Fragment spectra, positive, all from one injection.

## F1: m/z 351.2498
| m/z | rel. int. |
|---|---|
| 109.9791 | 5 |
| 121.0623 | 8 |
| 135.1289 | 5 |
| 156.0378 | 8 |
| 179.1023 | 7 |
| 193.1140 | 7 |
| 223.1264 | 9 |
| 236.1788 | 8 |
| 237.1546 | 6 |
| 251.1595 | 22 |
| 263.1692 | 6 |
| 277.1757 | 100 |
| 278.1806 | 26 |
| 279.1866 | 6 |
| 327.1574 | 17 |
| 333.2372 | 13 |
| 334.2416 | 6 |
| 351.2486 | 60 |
Best ion formula, uncertain: C19H36NaO4+. A better scan would help confirm this. (p = 0.82). Retention 7.4 min.
Fragment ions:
  121.0623 C6H10NaO+
  277.1757 C15H26NaO3+ (C4H10O lost)
  333.2372 C19H34NaO3+ (H2O lost)
  351.2486 precursor

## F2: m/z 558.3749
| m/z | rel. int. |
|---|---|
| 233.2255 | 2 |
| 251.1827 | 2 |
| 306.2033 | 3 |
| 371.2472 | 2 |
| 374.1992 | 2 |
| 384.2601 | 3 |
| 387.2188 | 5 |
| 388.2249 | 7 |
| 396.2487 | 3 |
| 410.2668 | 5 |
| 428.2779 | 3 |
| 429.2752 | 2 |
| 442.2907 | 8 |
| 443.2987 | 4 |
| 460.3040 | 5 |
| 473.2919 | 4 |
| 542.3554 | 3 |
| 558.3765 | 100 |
Best ion formula, uncertain: C31H53NNaO6+. (p = 0.58). Retention 7.4 min.
Fragment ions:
  233.2255 C17H29+
  306.2033 C16H29NNaO3+
  384.2601 C23H37NaO3+•
  396.2487 C23H35NNaO3+ (C8H18O3 lost)
  410.2668 C24H37NNaO3+ (C7H16O3 lost)
  428.2779 C24H39NNaO4+ (C7H14O2 lost)
  442.2907 C25H41NNaO4+ (C6H12O2 lost)
  443.2987 C25H42NNaO4+•
  542.3554 C31H51NaO6+•
  558.3765 precursor

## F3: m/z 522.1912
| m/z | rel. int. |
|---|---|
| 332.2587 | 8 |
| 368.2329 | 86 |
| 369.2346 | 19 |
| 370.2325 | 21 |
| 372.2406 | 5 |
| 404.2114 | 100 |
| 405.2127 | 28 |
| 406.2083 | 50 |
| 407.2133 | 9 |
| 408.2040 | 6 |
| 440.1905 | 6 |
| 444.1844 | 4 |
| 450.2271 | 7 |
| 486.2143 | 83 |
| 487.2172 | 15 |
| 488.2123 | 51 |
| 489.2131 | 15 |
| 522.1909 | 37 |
Likely Columbamide B, COCC(COC(C)=O)N(C)C(=O)CCC=CCCCCC(Cl)CCCCCC(Cl)Cl or a close isomer (C23H40Cl3NO4, [M+Na]+). A better scan would help confirm this. (p = 0.70). Retention 7.4 min.
Fragment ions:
  404.2114 C21H36Cl2NO2+ (C2H4ClNaO2 lost)
  486.2143 C23H39Cl2NNaO4+ (HCl lost)
  522.1909 precursor
Structure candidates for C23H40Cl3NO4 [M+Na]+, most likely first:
  Columbamide B, COCC(COC(C)=O)N(C)C(=O)CCC=CCCCCC(Cl)CCCCCC(Cl)Cl, p=0.27
  not listed, p=0.73

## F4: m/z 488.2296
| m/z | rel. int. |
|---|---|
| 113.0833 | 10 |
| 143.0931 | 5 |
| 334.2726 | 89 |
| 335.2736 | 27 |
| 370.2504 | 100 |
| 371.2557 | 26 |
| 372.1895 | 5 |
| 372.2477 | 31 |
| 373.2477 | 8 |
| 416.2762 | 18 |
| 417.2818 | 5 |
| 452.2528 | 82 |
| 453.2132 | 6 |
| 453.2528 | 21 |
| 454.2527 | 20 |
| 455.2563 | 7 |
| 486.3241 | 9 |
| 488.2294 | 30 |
Likely Columbamide A, COCC(COC(C)=O)N(C)C(=O)CCC=CCCCCC(Cl)CCCCCCCl or a close isomer (C23H41Cl2NO4, [M+Na]+). Class: Fatty Acyls. (p = 0.77). Retention 7.1 min.
Fragment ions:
  334.2726 C21H36NO2+ (C2H5Cl2NaO2 lost)
  370.2504 C21H37ClNO2+ (C2H4ClNaO2 lost)
  372.1895 C17H32ClNNaO4+ (C6H9Cl lost)
  452.2528 C23H40ClNNaO4+ (HCl lost)
  488.2294 precursor
Structure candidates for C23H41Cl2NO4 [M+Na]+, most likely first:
  Columbamide A, COCC(COC(C)=O)N(C)C(=O)CCC=CCCCCC(Cl)CCCCCCCl, p=0.38
  not listed, p=0.62

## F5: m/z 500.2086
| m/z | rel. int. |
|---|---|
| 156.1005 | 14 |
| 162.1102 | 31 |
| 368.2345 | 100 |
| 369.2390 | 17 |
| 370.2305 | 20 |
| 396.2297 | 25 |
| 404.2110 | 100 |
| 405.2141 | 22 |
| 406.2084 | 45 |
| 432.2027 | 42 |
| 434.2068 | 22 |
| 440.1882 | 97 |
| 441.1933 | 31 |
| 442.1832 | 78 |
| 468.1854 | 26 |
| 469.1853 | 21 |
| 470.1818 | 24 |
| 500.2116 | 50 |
Likely Columbamide B, COCC(COC(C)=O)N(C)C(=O)CCC=CCCCCC(Cl)CCCCCC(Cl)Cl or a close isomer (C23H40Cl3NO4, [M+H]+). Retention 7.4 min.

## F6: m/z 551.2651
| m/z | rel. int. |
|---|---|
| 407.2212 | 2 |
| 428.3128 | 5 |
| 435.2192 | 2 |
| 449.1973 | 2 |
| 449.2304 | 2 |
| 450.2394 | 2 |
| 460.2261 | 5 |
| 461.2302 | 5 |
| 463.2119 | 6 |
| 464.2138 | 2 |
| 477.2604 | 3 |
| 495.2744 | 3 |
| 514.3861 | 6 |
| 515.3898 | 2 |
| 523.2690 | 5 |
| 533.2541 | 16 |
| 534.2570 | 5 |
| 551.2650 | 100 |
Mass differences fit H2O to 533.2541, CO to 523.2690. No formula scored well. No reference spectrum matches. Retention 7.3 min.

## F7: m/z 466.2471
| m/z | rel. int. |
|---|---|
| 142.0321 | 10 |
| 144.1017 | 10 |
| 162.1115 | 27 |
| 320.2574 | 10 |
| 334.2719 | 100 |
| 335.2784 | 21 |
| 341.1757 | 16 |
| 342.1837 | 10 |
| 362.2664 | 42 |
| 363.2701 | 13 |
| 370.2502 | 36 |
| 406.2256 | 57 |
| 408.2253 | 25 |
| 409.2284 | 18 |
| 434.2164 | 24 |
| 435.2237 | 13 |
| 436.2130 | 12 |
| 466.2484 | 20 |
Likely Columbamide A, COCC(COC(C)=O)N(C)C(=O)CCC=CCCCCC(Cl)CCCCCCCl or a close isomer (C23H41Cl2NO4, [M+H]+). (p = 0.83). Retention 7.1 min.
Fragment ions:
  144.1017 C7H14NO2+
  162.1115 C7H16NO3+
  320.2574 C20H34NO2+ (C3H8Cl2O2 lost)
  334.2719 C21H36NO2+ (C2H6Cl2O2 lost)
  370.2502 C21H37ClNO2+ (C2H5ClO2 lost)
  406.2256 C21H38Cl2NO2+ (C2H4O2 lost)
  466.2484 precursor
Structure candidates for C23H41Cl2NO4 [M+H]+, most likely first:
  Columbamide A, COCC(COC(C)=O)N(C)C(=O)CCC=CCCCCC(Cl)CCCCCCCl, p=0.83
  not listed, p=0.17

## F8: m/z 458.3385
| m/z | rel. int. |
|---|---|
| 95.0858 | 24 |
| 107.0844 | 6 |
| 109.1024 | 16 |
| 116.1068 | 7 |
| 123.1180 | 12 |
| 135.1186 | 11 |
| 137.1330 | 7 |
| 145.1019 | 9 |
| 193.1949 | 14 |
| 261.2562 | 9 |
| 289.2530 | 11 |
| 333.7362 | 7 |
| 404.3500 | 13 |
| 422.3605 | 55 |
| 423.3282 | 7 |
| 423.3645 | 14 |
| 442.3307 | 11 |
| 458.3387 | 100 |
Mass differences fit HCl to 422.3605. Low-mass fragments fit 116.1068 C6H14NO+, 107.0844 C8H11+, 95.0858 C7H11+. No formula scored well. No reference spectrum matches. Retention 7.4 min.

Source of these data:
Organism: Alcyonacea (coral)
Acquired on: maXis 4G
Preparation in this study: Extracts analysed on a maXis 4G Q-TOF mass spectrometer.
Material: coral extract
Method: maXis 4G, LC-MS/MS
Dataset: SIO coral
